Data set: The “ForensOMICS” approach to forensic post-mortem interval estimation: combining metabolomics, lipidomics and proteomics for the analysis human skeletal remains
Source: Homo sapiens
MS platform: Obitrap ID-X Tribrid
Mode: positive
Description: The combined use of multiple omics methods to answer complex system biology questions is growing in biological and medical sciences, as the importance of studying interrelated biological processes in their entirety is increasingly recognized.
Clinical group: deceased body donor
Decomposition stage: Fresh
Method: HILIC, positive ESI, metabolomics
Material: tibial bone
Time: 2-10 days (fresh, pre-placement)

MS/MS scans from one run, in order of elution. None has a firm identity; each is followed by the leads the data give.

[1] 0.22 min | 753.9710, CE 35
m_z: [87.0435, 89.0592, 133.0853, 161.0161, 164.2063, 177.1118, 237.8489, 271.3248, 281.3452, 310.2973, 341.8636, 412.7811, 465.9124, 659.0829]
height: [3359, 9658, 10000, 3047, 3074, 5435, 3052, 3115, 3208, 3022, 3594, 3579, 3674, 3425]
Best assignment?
Formula: undetermined. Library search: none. The spectrum may be mixed.

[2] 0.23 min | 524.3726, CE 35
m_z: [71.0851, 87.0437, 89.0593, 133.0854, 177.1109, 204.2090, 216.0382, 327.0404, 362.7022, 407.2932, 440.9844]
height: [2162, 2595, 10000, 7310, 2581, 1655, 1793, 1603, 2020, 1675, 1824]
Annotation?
Formula: undetermined. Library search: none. The spectrum may be mixed.

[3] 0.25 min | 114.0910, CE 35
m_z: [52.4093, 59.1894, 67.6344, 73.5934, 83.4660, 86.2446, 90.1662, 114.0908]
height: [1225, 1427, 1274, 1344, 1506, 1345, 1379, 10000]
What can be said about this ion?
Ion formula C6H12NO+; adduct and structure open. A better scan would help confirm this.

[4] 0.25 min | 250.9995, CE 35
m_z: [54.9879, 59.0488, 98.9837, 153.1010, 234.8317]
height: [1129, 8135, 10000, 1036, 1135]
annotation: [null, "C3H7O+", null, null, null]
Which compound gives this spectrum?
Ion formula probably C6H14Cl2O4P+. The spectrum may be mixed.
Structure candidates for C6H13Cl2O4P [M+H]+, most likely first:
  0.24 Bis-(1-chloro-2-propyl) phosphate, CC(CCl)OP(=O)(O)OC(C)CCl
  0.76 not listed

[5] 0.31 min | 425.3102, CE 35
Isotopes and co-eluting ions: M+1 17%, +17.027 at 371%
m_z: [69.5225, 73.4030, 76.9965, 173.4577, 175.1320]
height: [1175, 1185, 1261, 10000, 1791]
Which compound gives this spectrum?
Ion formula probably C21H45O8+. A better scan would help confirm this. Some main peaks are unassigned, so the spectrum may be mixed.

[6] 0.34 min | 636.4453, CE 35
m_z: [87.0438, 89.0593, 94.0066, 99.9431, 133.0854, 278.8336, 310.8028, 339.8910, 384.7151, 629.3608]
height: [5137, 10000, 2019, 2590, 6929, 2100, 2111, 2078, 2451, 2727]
annotation: ["C4H7O2+", null, null, null, null, null, null, null, null, null]
Annotation?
Ion formula probably C36H62NO8+. A better scan would help confirm this. The spectrum may be mixed.

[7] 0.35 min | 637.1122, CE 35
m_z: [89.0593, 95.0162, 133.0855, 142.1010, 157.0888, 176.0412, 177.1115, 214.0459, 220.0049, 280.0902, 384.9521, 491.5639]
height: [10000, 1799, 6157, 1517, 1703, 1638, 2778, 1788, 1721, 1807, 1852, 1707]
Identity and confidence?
Formula: undetermined. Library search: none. The spectrum may be mixed.

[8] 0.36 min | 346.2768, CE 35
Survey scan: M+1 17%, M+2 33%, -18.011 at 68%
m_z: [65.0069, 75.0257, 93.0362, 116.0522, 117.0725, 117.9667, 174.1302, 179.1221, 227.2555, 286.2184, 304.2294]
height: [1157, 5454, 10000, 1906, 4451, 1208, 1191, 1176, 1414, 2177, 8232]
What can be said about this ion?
Neutral losses: C3H6 to 304.2294. Tentative formulas, best first: C19H40NO2S+, score 0.28. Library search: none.

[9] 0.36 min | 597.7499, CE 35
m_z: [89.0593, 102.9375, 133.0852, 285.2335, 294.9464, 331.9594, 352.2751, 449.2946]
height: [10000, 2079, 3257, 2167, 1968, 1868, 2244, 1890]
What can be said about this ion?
Formula: undetermined. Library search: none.

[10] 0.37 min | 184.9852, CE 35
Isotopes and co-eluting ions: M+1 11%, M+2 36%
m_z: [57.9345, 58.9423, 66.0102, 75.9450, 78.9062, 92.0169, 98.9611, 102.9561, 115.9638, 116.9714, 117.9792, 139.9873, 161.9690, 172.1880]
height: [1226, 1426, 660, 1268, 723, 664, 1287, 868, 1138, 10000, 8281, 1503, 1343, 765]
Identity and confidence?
Likely inorganic or metal-containing ion.

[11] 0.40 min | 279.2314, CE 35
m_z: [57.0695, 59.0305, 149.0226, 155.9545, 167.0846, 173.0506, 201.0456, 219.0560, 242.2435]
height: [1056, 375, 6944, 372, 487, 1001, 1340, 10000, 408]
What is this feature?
Ion formula probably C18H31O2+. This ion alone may not settle the call. Some main peaks are unassigned, so the spectrum may be mixed. The spectrum may be mixed.

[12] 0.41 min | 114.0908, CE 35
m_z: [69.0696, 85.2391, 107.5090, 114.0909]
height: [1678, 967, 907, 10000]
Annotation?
Ion formula C6H12NO+; adduct and structure open. A better scan would help confirm this. The spectrum may be mixed.

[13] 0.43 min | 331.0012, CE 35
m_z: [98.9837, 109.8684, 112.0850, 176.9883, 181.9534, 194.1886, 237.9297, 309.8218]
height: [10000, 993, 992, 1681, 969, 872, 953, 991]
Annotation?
Likely inorganic or metal-containing ion.

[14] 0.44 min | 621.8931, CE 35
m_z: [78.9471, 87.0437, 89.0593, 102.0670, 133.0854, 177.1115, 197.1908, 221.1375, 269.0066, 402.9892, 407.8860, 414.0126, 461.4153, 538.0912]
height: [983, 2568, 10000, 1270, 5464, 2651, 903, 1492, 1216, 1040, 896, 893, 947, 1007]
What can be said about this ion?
Formula: undetermined. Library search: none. The spectrum may be mixed.

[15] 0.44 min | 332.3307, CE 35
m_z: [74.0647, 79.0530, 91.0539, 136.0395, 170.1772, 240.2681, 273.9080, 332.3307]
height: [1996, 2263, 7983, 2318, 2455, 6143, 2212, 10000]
annotation: [null, "C6H7+", "C7H7+", null, null, "C16H34N+", null, "C23H42N+ precursor"]
What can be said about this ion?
[M]+ of C23H42N; a weak lead is Benzyl-dimethyl-tetradecylammonium, CCCCCCCCCCCCCC[N+](C)(C)Cc1ccccc1 or something close to it. Likely class: Benzene and substituted derivatives.
Structure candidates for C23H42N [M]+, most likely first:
  0.62 Benzyl-dimethyl-tetradecylammonium, CCCCCCCCCCCCCC[N+](C)(C)Cc1ccccc1
  0.05 benzyl-ethyl-methyl-tridecylazanium, CCCCCCCCCCCCC[N+](C)(CC)Cc1ccccc1
  0.33 not listed

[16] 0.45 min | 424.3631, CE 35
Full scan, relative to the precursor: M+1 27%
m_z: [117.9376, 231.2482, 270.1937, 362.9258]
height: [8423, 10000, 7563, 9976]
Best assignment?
Ion formula C22H50NO6+; adduct and structure open. A better scan would help confirm this. Some main peaks are unassigned, so the spectrum may be mixed.

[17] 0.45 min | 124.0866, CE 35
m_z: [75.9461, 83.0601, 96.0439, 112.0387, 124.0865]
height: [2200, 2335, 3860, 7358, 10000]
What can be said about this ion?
Ion formula probably C6H10N3+. The call may need more than this one scan. The spectrum may be mixed.

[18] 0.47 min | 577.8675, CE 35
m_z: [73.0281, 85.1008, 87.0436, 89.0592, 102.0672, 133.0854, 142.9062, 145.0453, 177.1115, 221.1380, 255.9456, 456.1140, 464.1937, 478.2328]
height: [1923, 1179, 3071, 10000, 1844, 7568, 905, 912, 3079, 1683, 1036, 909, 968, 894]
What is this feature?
Formula: undetermined. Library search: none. The spectrum may be mixed.

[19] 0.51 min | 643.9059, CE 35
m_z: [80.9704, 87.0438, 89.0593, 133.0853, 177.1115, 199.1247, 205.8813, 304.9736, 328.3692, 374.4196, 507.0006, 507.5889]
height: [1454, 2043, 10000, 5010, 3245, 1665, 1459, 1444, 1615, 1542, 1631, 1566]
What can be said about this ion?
Formula: undetermined. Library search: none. The spectrum may be mixed.

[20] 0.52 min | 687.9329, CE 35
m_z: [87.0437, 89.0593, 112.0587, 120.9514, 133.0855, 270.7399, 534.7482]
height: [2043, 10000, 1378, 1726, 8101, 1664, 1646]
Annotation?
Formula: undetermined. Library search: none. The spectrum may be mixed.

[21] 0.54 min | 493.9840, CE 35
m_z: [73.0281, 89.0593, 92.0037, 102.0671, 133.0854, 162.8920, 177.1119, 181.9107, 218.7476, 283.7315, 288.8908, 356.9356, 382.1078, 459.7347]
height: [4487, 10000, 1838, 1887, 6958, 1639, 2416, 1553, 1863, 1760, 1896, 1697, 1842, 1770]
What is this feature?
Formula: undetermined. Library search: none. The spectrum may be mixed.

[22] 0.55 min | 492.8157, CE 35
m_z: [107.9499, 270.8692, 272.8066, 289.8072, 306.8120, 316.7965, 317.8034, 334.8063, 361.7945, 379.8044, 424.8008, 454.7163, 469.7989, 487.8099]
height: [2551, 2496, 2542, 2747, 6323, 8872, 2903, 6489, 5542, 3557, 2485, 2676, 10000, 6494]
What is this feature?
Likely inorganic or metal-containing ion.

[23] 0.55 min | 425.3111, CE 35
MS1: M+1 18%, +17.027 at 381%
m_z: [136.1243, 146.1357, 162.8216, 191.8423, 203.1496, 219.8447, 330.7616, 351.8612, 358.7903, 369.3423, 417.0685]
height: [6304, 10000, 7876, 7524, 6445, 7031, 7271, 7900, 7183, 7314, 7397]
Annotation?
Ion formula probably C21H45O8+. A better scan would help confirm this. Some main peaks are unassigned, so the spectrum may be mixed.

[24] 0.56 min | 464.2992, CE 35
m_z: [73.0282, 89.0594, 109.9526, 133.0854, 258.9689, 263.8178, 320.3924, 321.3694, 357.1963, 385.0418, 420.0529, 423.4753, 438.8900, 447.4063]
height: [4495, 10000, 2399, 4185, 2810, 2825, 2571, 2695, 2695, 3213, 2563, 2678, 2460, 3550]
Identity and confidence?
Ion formula probably C26H42NO6+. Some main peaks are unassigned, so the spectrum may be mixed. The spectrum may be mixed.

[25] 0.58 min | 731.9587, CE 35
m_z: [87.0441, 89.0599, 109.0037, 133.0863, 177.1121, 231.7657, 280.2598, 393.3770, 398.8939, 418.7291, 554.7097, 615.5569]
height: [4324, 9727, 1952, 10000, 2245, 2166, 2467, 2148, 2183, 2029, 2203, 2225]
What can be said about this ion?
Formula: undetermined. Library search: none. The spectrum may be mixed.

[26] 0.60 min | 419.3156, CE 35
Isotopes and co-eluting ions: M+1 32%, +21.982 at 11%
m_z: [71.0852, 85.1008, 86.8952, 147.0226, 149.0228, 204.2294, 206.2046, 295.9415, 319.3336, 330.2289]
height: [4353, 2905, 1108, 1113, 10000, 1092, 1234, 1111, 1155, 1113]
annotation: ["C5H11+", "C6H13+", null, null, "C8H5O3+", null, null, null, "C23H43+", null]
Best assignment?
[M+H]+ of C26H42O4; probably Diisononyl phthalate, CC(C)CCCCCCOC(=O)c1ccccc1C(=O)OCCCCCCC(C)C or a near isomer. Likely class: Benzene and substituted derivatives.
Structure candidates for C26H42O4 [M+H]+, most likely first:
  0.33 Diisononyl phthalate, CC(C)CCCCCCOC(=O)c1ccccc1C(=O)OCCCCCCC(C)C
  0.09 Bis(3,5,5-trimethylhexyl) phthalate, CC(CCOC(=O)c1ccccc1C(=O)OCCC(C)CC(C)(C)C)CC(C)(C)C
  0.05 bis(2,4-dimethylheptyl) benzene-1,2-dicarboxylate, CCCC(C)CC(C)COC(=O)c1ccccc1C(=O)OCC(C)CC(C)CCC
  0.04 Dinonyl phthalate, CCCCCCCCCOC(=O)c1ccccc1C(=O)OCCCCCCCCC
  0.49 not listed

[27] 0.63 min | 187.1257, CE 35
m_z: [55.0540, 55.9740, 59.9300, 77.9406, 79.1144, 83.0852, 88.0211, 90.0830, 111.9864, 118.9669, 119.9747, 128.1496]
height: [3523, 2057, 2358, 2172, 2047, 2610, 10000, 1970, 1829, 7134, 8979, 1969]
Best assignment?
Ion formula C9H19N2S+; adduct and structure open. A better scan would help confirm this. Some main peaks are unassigned, so the spectrum may be mixed.

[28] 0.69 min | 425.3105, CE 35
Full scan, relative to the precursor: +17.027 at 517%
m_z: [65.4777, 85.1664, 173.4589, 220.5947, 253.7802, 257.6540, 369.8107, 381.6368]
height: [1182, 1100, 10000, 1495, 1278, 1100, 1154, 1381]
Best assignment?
Ion formula probably C21H45O8+. A better scan would help confirm this. Some main peaks are unassigned, so the spectrum may be mixed.

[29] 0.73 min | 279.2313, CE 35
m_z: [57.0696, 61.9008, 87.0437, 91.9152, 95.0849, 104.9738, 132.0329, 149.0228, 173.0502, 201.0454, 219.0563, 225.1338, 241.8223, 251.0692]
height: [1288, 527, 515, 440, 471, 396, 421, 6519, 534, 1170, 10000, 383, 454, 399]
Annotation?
Ion formula probably C18H31O2+. This ion alone may not settle the call. Some main peaks are unassigned, so the spectrum may be mixed. The spectrum may be mixed.
